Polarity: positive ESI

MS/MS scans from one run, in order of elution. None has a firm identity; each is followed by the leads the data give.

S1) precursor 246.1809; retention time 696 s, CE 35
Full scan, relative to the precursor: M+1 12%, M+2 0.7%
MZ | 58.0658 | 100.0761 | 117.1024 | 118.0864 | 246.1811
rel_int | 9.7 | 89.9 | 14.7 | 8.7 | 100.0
assignment | C3H8N+ | C5H10NO+ | C5H13N2O+ | C5H12NO2+ | C11H24N3O3+ (precursor)
-> Ion C11H24N3O3+, likely [M]+ of C11H24N3O3; structure open. Class: Carboxylic acids and derivatives.
Structure candidates for C11H24N3O3 [M]+, most likely first: C[N+](C)(C)CC(=O)NCCCCC(N)C(=O)O, p=0.22; C[N+](C)(C)CC(=O)NC(CCCCN)C(=O)O (in silico), p=0.12; other, p=0.66

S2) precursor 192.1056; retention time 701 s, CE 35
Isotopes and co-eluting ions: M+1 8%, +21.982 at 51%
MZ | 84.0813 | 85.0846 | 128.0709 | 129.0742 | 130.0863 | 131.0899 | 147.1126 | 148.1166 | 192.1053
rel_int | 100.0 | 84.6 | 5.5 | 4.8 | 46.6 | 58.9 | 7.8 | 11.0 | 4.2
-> Neutral losses: CO2 to 148.1166. By mass alone: 84.0813 C5H10N+. Possible markers: 84.0813 (lysine or pipecolate immonium). No confident formula. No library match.

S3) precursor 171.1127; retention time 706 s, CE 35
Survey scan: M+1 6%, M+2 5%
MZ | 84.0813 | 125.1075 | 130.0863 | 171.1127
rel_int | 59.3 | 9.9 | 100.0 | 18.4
assignment | C5H10N+ (loss of C3H5NO2) | C7H13N2+ (loss of CH2O2) | C6H12NO2+ (loss of C2H3N) | C8H15N2O2+ (precursor)
-> Best ion formula, uncertain: C8H15N2O2+. Class: Carboxylic acids and derivatives.

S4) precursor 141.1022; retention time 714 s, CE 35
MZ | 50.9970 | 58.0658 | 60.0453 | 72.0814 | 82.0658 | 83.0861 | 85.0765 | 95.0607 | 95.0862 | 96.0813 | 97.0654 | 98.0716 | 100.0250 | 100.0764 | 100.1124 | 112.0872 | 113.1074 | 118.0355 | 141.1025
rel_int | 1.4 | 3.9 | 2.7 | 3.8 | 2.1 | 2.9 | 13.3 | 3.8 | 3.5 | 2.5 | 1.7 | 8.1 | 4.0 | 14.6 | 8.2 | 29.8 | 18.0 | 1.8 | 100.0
assignment | - | C3H8N+ (loss of C4H5NO) | C2H6NO+ (loss of C5H7N) | C4H10N+ (loss of C3H3NO) | C5H8N+ (loss of C2H5NO) | C6H11+ (loss of CH2N2O) | C4H9N2+ (loss of C3H4O) | C5H7N2+ (loss of C2H6O) | - | C6H10N+ (loss of CH3NO) | C6H9O+ (loss of CH4N2) | - | - | C5H10NO+ (loss of C2H3N) | - | - | C6H13N2+ (loss of CO) | - | C7H13N2O+ (precursor)
-> Ion formula C7H13N2O+; adduct and structure open. The spectrum may be mixed.

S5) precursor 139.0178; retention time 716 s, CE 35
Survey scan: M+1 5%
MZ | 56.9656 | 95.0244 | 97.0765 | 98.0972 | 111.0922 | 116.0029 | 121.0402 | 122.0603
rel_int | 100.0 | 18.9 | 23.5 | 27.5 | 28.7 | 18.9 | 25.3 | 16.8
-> Reads as calcium adduct ion (CaC4H7N2O+). A better scan would help confirm this.

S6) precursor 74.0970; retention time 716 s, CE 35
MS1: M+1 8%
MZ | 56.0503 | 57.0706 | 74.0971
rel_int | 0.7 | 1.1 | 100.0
assignment | - | C4H9+ (loss of NH3) | C4H12N+ (precursor)
-> Best ion formula, uncertain: C4H12N+. Class: Organonitrogen compounds.

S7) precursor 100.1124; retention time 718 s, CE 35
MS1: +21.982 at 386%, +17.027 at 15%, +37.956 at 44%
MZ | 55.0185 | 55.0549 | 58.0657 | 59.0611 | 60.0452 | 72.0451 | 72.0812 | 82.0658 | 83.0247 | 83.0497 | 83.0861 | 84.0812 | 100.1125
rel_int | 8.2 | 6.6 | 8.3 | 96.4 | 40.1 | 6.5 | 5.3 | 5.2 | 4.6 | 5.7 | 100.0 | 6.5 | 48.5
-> Ion formula C6H14N+; adduct and structure open.

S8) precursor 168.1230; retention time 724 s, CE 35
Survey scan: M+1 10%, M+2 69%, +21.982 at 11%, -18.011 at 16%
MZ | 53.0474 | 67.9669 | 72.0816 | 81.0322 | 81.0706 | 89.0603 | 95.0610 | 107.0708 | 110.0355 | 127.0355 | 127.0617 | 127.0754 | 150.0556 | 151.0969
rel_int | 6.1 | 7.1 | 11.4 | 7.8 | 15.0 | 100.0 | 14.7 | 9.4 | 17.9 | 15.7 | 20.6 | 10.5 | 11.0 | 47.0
assignment | - | - | - | C5H5O+ (loss of CH13NO3) | - | C4H9O2+ (*CCOCCO) | - | C4H11O3+ (*OCCOCCO) | - | - | - | - | - | C6H15O4+ (loss of NH3)
-> Likely Triethylene glycol, OCCOCCOCCO (C6H14O4, [M+NH4]+). Class: Organooxygen compounds. A better scan would help confirm this.
Structure candidates for C6H14O4 [M+NH4]+, most likely first: Triethylene glycol, OCCOCCOCCO, p=0.77; other, p=0.23

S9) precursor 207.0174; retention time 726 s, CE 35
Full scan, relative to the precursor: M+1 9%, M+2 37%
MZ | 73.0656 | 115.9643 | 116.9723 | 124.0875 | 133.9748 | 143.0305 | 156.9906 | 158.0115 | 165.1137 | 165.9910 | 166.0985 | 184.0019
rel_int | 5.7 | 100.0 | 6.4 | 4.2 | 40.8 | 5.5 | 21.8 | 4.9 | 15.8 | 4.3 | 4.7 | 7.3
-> Likely inorganic or metal-containing ion. A better scan would help confirm this.

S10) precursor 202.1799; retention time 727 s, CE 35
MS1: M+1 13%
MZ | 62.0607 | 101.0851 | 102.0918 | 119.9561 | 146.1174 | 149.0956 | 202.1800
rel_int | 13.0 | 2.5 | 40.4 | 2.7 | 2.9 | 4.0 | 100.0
assignment | C2H8NO+ | - | C5H12NO+ | - | C7H16NO2+ (loss of C4H8) | - | C11H24NO2+ (precursor)
-> [M+H]+ of C11H23NO2; a weak lead is 4-Hydroxy-1-(2-hydroxyethyl)-2,2,6,6-tetramethylpiperidine, CC1(C)CC(O)CC(C)(C)N1CCO or something close to it. Class: Piperidines.
Structure candidates for C11H23NO2 [M+H]+, most likely first: 4-Hydroxy-1-(2-hydroxyethyl)-2,2,6,6-tetramethylpiperidine, CC1(C)CC(O)CC(C)(C)N1CCO, p=0.39; 1-(2-hydroxyethyl)-2,2,5,6-tetramethylpiperidin-4-ol, CC1C(O)CC(C)(C)N(CCO)C1C, p=0.04; 1-(2-hydroxyethyl)-2,2,5,5-tetramethylpiperidin-4-ol, CC1(C)CN(CCO)C(C)(C)CC1O, p=0.04; other, p=0.53

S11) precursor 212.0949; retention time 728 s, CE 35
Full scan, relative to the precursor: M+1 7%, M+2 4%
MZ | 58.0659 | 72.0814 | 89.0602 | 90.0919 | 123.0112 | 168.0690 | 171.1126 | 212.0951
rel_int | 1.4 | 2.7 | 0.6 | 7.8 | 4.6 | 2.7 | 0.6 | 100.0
assignment | C3H8N+ | C4H10N+ | C4H9O2+ | C4H12NO+ | C3H7O3S+ (loss of C4H11NO) | C5H14NO3S+ (loss of C2H4O) | - | C7H18NO4S+ (precursor)
-> Ion formula C7H18NO4S+; adduct and structure open. Class: Organic sulfonic acids and derivatives.
Structure candidates for C7H17NO4S [M+H]+, most likely first: C[N+](C)(CCO)CCCS(=O)(=O)[O-], p=0.30; other, p=0.70

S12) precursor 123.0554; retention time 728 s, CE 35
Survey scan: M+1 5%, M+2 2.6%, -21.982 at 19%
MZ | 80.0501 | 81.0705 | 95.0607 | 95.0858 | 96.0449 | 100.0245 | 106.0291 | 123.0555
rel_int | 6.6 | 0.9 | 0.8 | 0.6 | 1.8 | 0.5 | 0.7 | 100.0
assignment | C5H6N+ (loss of HNCO) | - | C5H7N2+ (loss of CO) | - | C5H6NO+ (loss of HCN) | - | C6H4NO+ (loss of NH3) | C6H7N2O+ (precursor)
-> [M+H]+ of C6H6N2O; a weak lead is Nicotinamide, NC(=O)c1cccnc1 or something close to it. Class: Pyridines and derivatives.
Structure candidates for C6H6N2O [M+H]+, most likely first: Nicotinamide, NC(=O)c1cccnc1, p=0.43; Isonicotinamide, NC(=O)c1ccncc1, p=0.04; other, p=0.53

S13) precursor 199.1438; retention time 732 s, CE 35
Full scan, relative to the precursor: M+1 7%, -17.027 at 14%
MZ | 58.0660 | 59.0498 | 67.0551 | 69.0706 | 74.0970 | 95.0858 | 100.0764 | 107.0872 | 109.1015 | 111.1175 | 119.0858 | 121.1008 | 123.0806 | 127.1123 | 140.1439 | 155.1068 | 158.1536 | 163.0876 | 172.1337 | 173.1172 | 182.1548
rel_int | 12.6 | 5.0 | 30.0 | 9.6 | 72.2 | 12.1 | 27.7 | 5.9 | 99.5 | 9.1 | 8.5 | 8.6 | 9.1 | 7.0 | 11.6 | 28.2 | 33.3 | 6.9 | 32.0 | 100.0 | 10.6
assignment | C3H8N+ | C3H7O+ | C5H7+ | C5H9+ | C4H12N+ | C7H11+ | C5H10NO+ (loss of C5H9NO) | C8H11+ (loss of C2H8N2O2) | C8H13+ (loss of C2H6N2O2) | C8H15+ (loss of C2H4N2O2) | C9H11+ (loss of CH8N2O2) | C9H13+ (loss of CH6N2O2) | C8H11O+ (loss of C2H8N2O) | C8H15O+ (loss of C2H4N2O) | C9H18N+ (loss of CHNO2) | C9H15O2+ (loss of CH4N2) | - | - | C9H18NO2+ (loss of HCN) | - | -
-> Ion formula C10H19N2O2+; adduct and structure open.

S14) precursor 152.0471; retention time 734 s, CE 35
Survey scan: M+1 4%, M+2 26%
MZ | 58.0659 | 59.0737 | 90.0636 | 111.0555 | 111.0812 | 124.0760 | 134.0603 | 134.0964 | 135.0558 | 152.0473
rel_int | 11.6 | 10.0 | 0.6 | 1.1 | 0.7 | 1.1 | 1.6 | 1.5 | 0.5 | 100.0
assignment | C3H8N+ (loss of C3H3KO) | - | - | - | - | - | - | - | - | C6H11KNO+ (precursor)
-> Tentatively Caprolactam, OC1=NCCCCC1 (C6H11NO, [M+K]+). Another ion of the same compound would help confirm this.

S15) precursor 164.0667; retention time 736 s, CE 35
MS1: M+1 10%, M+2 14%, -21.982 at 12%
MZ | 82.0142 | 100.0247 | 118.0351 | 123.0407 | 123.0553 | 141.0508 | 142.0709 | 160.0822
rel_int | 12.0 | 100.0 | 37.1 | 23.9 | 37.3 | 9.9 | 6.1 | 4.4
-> Reads as magnesium adduct ion (MgC6H10N3O+).
